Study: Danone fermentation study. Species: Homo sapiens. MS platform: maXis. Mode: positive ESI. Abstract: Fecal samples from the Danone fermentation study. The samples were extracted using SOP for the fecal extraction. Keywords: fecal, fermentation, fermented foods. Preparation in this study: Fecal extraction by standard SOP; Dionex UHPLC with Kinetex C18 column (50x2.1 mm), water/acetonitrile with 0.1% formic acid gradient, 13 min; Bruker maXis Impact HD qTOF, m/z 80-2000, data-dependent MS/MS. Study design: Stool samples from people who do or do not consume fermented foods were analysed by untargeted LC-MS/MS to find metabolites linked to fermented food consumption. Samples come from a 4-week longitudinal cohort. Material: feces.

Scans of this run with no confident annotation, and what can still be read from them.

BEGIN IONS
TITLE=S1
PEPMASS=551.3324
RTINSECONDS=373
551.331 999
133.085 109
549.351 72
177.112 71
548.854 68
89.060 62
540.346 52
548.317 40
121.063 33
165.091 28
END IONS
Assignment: By mass alone: 89.060 C4H9O2+. No confident formula. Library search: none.

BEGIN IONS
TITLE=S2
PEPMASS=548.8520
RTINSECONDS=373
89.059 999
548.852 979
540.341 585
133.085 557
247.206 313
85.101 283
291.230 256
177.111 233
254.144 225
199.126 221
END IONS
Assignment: By mass alone: 89.059 C4H9O2+, 85.101 C6H13+. No confident formula. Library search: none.

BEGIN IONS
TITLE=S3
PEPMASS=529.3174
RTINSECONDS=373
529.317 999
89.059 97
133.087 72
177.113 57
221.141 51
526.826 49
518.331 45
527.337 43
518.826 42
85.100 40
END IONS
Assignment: Tentative composition C31H45O7+. A better scan would help confirm this.
